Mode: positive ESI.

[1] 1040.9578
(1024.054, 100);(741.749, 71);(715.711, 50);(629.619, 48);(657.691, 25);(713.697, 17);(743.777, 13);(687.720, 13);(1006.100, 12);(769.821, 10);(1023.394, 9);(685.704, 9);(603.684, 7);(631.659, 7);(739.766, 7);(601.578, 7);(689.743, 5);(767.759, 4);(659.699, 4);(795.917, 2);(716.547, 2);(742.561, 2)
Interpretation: Ion formula probably C67H126NO6+. Retention 73.5 min.

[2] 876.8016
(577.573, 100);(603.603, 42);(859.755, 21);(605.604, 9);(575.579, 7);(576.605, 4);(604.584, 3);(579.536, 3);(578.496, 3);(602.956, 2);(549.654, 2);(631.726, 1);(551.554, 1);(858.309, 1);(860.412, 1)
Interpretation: Ion formula C55H106NO6+; adduct and structure open. A better scan would help confirm this. Retention 74.0 min.

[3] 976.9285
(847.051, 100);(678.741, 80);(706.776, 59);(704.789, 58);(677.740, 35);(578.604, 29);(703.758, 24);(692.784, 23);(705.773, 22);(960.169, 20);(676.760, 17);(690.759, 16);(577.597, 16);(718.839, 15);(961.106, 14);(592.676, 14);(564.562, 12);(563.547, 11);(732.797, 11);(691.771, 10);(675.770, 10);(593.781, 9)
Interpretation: Ion formula probably C62H122NO6+. Retention 73.8 min.

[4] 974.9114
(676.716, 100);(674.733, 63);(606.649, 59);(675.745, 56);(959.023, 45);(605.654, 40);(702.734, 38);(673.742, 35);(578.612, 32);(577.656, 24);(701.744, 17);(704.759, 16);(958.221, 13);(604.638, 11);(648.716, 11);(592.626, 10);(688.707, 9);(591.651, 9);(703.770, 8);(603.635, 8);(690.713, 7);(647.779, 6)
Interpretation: Ion formula C62H120NO6+; adduct and structure open. A better scan would help confirm this. Retention 73.2 min.

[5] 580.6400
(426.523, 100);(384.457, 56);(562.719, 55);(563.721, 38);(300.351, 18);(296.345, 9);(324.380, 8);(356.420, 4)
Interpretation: Reads as inorganic or metal-containing ion. Retention 73.7 min.

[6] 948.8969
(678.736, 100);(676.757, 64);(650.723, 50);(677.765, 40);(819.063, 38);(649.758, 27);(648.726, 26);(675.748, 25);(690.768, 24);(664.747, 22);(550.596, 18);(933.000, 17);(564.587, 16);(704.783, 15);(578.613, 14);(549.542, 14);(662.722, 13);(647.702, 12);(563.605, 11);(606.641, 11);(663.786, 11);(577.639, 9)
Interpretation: Ion formula probably C60H118NO6+. Retention 73.2 min.

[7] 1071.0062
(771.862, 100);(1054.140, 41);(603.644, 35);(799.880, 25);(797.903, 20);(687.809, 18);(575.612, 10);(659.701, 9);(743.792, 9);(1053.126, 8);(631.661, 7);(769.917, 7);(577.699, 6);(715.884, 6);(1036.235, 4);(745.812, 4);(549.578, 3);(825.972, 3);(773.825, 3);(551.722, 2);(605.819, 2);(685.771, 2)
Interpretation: Ion formula probably C69H132NO6+. Retention 74.5 min.

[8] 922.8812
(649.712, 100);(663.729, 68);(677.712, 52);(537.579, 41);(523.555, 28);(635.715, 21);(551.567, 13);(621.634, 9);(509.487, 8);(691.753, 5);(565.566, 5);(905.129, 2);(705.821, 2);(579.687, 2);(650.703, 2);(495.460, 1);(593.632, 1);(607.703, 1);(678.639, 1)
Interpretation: Ion formula probably C58H116NO6+. Likely class: Glycerolipids. Retention 73.2 min.

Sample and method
Organism or sample type: Homo sapiens
MS platform: LTQ Orbitrap Velos
Study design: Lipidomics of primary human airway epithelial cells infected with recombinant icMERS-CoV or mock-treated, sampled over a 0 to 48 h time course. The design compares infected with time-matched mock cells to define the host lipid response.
Sample: extract: MPLEx chloroform/methanol, lipid phase; material: primary human airway epithelial cells; method: lipidomics, positive mode, LC-MS/MS, LTQ Orbitrap Velos; treatment: icMERS-CoV infection; time: 48 h
Project: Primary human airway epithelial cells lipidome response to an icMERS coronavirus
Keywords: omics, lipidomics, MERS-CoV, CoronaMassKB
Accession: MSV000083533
